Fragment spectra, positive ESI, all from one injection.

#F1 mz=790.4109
116.0740 [89] 127.0914 [101] 136.0760 [171] [C8H10NO+] 155.0827 [263] [C7H11N2O2+] 156.0787 [89] 183.1439 [98] 197.1339 [92] 212.0889 [92] 229.1574 [999] [C16H21O+] 230.1426 [110] [C12H16N5+] 233.1309 [180] 244.0917 [107] 245.1304 [217] 252.1438 [95] 257.1174 [98] 258.1302 [89] 261.1234 [174] [C14H17N2O3+] 286.1760 [336] 301.1942 [107] 302.1464 [309] 326.2068 [95] 330.0053 [110] 346.2254 [95] 366.2300 [107] 383.2299 [886] 384.2365 [247] 390.1633 [92] 408.1932 [177] 452.8830 [107] 476.7233 [101] 505.2461 [144] 530.2924 [189] 550.2523 [95] 562.2787 [131] 579.7025 [98] 790.4083 [406] [C41H56N7O9+ (precursor)]
Ion C41H56N7O9+, likely [M+H]+ of C41H55N7O9; structure open. Confidence 0.75. RT 2.9 min.
Chance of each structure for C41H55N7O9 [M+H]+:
  CCC(C)C(NC(=O)C1CCCN1C(=O)CNC(=O)C1CCCN1C(=O)C(Cc1ccccc1)NC(=O)C1CCCN1C(=O)C(N)Cc1ccc(O)cc1)C(=O)O: 0.43
  CCC(C)C(NC(=O)C1CCCN1C(=O)C(Cc1ccccc1)NC(=O)C1CCCN1C(=O)CNC(=O)C1CCCN1C(=O)C(N)Cc1ccc(O)cc1)C(=O)O: 0.14
  other: 0.43

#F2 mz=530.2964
86.0956 [53] [C5H12N+] 87.0980 [78] 88.0404 [55] [C3H6NO2+] 120.0841 [68] 127.0870 [297] [C6H11N2O+] 128.0921 [61] 138.0759 [61] 146.0368 [84] 155.0807 [401] [C7H11N2O2+] 156.0786 [72] 184.1112 [55] [C13H14N+] 202.1167 [82] [C8H16N3O3+] 205.0971 [51] [C11H13N2O2+] 212.1398 [51] [C10H18N3O2+] 215.1117 [57] [C8H15N4O3+] 217.0606 [63] [C11H9N2O3+] 229.1538 [999] [C11H21N2O3+] 230.1585 [143] 231.1654 [74] 245.1236 [59] [C9H17N4O4+] 251.1527 [53] 284.1396 [127] [C16H18N3O2+] 286.1865 [57] [C12H24N5O3+] 303.1442 [55] [C15H19N4O3+] 313.1582 [59] [C18H21N2O3+] 321.1837 [53] 335.0380 [68] 367.2308 [57] 384.0307 [65] 394.1898 [57] 403.6615 [57] 408.1947 [55] 413.1678 [63] [C22H25N2O6+] 414.6721 [53] 479.2594 [65] 511.2566 [65]
[M+H]+ of C27H39N5O6; a weak lead is CCC(C)C(NC(=O)C1CCCN1C(=O)CNC(=O)C1CCCN1C(=O)C(N)Cc1ccccc1)C(=O)O or something close to it. Likely class: Polypeptides. This scan alone may not settle the call. Confidence 0.52. RT 2.9 min.
Chance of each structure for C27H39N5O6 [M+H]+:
  CCC(C)C(NC(=O)C1CCCN1C(=O)CNC(=O)C1CCCN1C(=O)C(N)Cc1ccccc1)C(=O)O: 0.33
  CC(C)CC(NC(=O)C1CCCN1C(=O)CNC(=O)C1CCCN1C(=O)C(N)Cc1ccccc1)C(=O)O (in silico): 0.07
  CCC(C)C(NC(=O)C1CCCN1C(=O)C(Cc1ccccc1)NC(=O)C1CCCN1C(=O)CN)C(=O)O: 0.03
  other: 0.57

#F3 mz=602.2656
70.0656 [139] [C4H8N+] 71.0668 [71] 104.0489 [53] [C7H6N+] 105.0656 [59] [C3H9N2O2+] 167.0824 [105] [C8H11N2O2+] 171.0331 [51] 177.1046 [62] [C7H17N2OS+] 212.1029 [51] [C9H14N3O3+] 217.1337 [999] [C13H17N2O+] 218.1396 [138] 230.1556 [54] 234.0789 [51] 243.0862 [84] 245.1308 [339] 246.1348 [45] 257.1175 [71] 263.1405 [161] 275.1351 [49] 278.1353 [40] 298.1049 [54] 309.0997 [51] 312.1329 [122] 327.1723 [45] 340.1346 [254] 341.1237 [127] 360.1785 [90] 390.6924 [51] 430.1830 [67] 459.2129 [59] 477.2804 [40] [C28H37N4O3+] 487.3029 [40] 563.2468 [45] [C27H39N4O7S+ loss of C2HN] 584.2333 [46]
Ion C29H40N5O7S+, likely [M+H]+ of C29H39N5O7S; structure open. This scan alone may not settle the call. Confidence 0.85. RT 3.0 min.
Chance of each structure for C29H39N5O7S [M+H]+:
  CSCCC(NC(=O)C1CCC(=O)N1)C(=O)N1CCCC1C(=O)NC(Cc1ccccc1)C(=O)N1CCCC1C(=O)O (in silico): 0.18
  other: 0.82

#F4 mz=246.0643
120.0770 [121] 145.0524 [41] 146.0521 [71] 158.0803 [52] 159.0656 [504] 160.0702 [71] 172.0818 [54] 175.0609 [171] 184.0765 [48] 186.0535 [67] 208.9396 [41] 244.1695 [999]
The ion is C13H9N3NaO+. This ion alone may not settle the call. Some main peaks are unassigned, so the spectrum may be mixed. RT 3.1 min.

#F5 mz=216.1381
158.0561 [52] 159.0669 [871] 160.0735 [77] 172.0764 [196] [C11H10NO+ loss of C3H8] 173.0792 [62] 216.1384 [999] [C14H18NO+ (precursor)]
Best ion formula, uncertain: C14H18NO+. This scan alone may not settle the call. Confidence 0.81. RT 3.2 min.

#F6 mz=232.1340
116.0467 [67] 120.0447 [65] [C7H6NO+] 121.0431 [42] 130.0620 [67] 131.0744 [55] 144.0499 [96] 158.0585 [183] [C10H8NO+ loss of C4H10O] 159.0680 [999] 160.0678 [149] 162.0550 [379] [C9H8NO2+ loss of C5H10] 163.0602 [81] 172.0746 [285] [C11H10NO+ loss of C3H8O] 173.0770 [118] 174.0691 [48] 175.0624 [260] 176.0698 [55] [C10H10NO2+ loss of C4H8] 186.0899 [718] [C12H12NO+ loss of C2H6O] 187.0938 [153] 214.1188 [52] 230.1554 [73] 232.1332 [903] [C14H18NO2+ (precursor)]
[M+H]+ of C14H17NO2; best candidate, uncertain: 1-hydroxy-2-pentylquinolin-4-one, CCCCCc1cc(=O)c2ccccc2n1O. Likely class: Quinolines and derivatives. Confidence 0.50. RT 3.3 min.
Chance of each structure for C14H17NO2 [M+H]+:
  1-hydroxy-2-pentylquinolin-4-one, CCCCCc1cc(=O)c2ccccc2n1O: 0.50
  other: 0.50

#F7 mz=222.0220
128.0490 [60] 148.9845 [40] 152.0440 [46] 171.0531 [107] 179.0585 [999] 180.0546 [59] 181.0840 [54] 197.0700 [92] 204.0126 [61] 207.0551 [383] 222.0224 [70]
Best ion formula, uncertain: C10H8NO3S+. This scan alone may not settle the call. Some main peaks are unassigned, so the spectrum may be mixed. RT 3.3 min.

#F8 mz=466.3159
107.0876 [124] 145.0988 [212] 147.1115 [264] 158.0805 [400] [C7H12NO3+] 161.1316 [98] [C12H17+] 171.1129 [128] 173.1264 [90] 185.1317 [281] [C14H17+] 199.1473 [205] [C15H19+] 201.1639 [88] [C15H21+] 209.1327 [764] [C16H17+] 213.1680 [320] 214.1689 [96] 223.1460 [174] [C17H19+] 225.1593 [98] 227.1571 [346] 228.1431 [119] 231.1830 [178] 237.1627 [109] [C18H21+] 239.1808 [117] [C18H23+] 241.1913 [138] 243.1727 [101] [C17H23O+] 244.1816 [98] 245.1887 [94] [C17H25O+] 255.1756 [94] [C18H23O+] 295.2359 [209] 309.2598 [105] [C23H33+] 318.2016 [109] 319.2447 [471] 320.2459 [337] [C16H34NO5+] 337.2547 [838] 338.2527 [300] [C16H36NO6+] 355.2593 [103] [C24H35O2+] 370.2178 [84] 412.2849 [999] [C26H38NO3+ loss of 3 H2O] 413.2874 [145]
[M+H]+ of C26H43NO6; best candidate, uncertain: glycocholic acid, CC(CCC(=O)NCC(=O)O)C1CCC2C3C(O)CC4CC(O)CCC4(C)C3CC(O)C12C. Confidence 0.51. RT 3.6 min.
Chance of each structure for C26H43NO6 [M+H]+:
  glycocholic acid, CC(CCC(=O)NCC(=O)O)C1CCC2C3C(O)CC4CC(O)CCC4(C)C3CC(O)C12C: 0.51
  CC(CCC(=O)NCC(=O)O)C1CCC2C3(O)CCC4CC(O)CCC4(C)C3CC(O)C12C: 0.13
  CC(CCC(=O)NCC(=O)O)C1CCC2C3CC(O)C4CC(O)CCC4(C)C3CC(O)C12C: 0.03
  other: 0.33

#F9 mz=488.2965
114.0572 [100] 172.0852 [55] 178.0305 [53] 189.0918 [78] [C12H13O2+] 198.2185 [83] 226.0739 [70] 244.1617 [161] 246.1161 [103] 249.1268 [53] 258.1408 [65] 260.1603 [125] [C14H23NNaO2+] 261.1636 [118] 262.1915 [83] 263.0695 [55] 265.2036 [48] 266.0034 [55] 283.2400 [50] 292.0285 [63] 306.0928 [100] [C13H17NNaO6+] 319.2177 [73] 400.1608 [48] 413.2609 [95] 414.3072 [60] 435.1684 [110] 460.7304 [85] 470.2881 [306] [C26H41NNaO5+ loss of H2O] 471.2978 [105] 486.2625 [53] 488.3008 [999] [C26H43NNaO6+ (precursor)]
Best ion formula, uncertain: C26H43NNaO6+. Likely class: Steroids and steroid derivatives. This scan alone may not settle the call. Confidence 0.73. RT 3.6 min.

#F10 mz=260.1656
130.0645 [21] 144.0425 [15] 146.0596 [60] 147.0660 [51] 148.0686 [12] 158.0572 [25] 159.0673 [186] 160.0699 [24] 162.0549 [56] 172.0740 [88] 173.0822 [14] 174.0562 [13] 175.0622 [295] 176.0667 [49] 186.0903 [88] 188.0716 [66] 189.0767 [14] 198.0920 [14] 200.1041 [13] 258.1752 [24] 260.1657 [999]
Reads as calcium adduct ion (CaC15H26N+). Confidence 0.70. RT 3.7 min.

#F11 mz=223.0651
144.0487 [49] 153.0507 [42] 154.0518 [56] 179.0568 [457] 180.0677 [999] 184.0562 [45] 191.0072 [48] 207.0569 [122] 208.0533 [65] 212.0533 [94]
Reads as calcium adduct ion (CaC10H15O3+). This scan alone may not settle the call. Confidence 0.76. RT 3.8 min.

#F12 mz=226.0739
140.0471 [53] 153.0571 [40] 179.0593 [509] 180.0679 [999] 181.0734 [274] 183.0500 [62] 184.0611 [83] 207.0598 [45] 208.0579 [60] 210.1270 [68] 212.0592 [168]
Reads as calcium adduct ion (CaC6H18O6+). This scan alone may not settle the call. Confidence 0.80. RT 3.8 min.

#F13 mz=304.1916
158.0579 [125] 159.0661 [228] 160.0729 [59] 162.0542 [66] [C9H8NO2+] 172.0746 [46] [C11H10NO+] 175.0611 [58] 176.0702 [127] [C10H10NO2+] 183.0621 [42] 184.0725 [121] 185.0792 [59] 188.0739 [44] 198.0890 [166] 240.1377 [52] [C16H18NO+ loss of C2H8O2] 286.1804 [999] [C18H24NO2+ loss of H2O] 287.1829 [143] 288.1880 [50] 304.1915 [129] [C18H26NO3+ (precursor)]
Best ion formula, uncertain: C18H26NO3+. Confidence 0.61. RT 3.9 min.

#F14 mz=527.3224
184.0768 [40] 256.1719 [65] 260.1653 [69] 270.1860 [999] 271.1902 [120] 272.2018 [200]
Best ion formula, uncertain: C26H48NaO9+. Some main peaks are unassigned, so the spectrum may be mixed. RT 4.1 min.

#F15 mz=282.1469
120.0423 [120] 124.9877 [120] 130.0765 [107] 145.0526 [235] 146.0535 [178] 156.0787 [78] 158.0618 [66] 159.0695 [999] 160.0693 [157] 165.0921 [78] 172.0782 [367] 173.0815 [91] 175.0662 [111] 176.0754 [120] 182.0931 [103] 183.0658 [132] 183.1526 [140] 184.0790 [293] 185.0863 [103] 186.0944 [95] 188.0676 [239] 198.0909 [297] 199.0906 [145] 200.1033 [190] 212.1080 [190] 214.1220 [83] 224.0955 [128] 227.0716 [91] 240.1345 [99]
Best ion formula, uncertain: C18H20NO2+. This scan alone may not settle the call. Some main peaks are unassigned, so the spectrum may be mixed. RT 4.2 min.

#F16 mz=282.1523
117.0649 [73] 128.0560 [58] 130.0618 [56] 141.0502 [48] 144.0792 [86] [C10H10N+] 146.0830 [83] 155.0689 [83] 158.0874 [81] 159.0676 [999] 160.0733 [210] 170.0590 [66] [C11H8NO+] 172.0740 [109] [C11H10NO+] 173.0828 [253] 176.0626 [48] 184.0728 [144] 185.0839 [154] 186.0906 [126] [C12H12NO+ loss of C6H8O] 187.0722 [63] 188.0673 [134] 196.0712 [311] 198.0851 [506] 199.1012 [96] 200.0981 [68] 202.0867 [78] [C12H12NO2+ loss of C6H8] 210.0977 [71] 212.1001 [142] 222.0947 [48] 225.1161 [71] 226.1156 [152] 256.1573 [91] 258.1812 [89] 276.9457 [63]
Best ion formula, uncertain: C18H20NO2+. This scan alone may not settle the call. Confidence 0.79. RT 4.2 min.

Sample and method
Organism or sample type: Pseudomonas aeruginosa
Mass spectrometer: microTOF LC
Sample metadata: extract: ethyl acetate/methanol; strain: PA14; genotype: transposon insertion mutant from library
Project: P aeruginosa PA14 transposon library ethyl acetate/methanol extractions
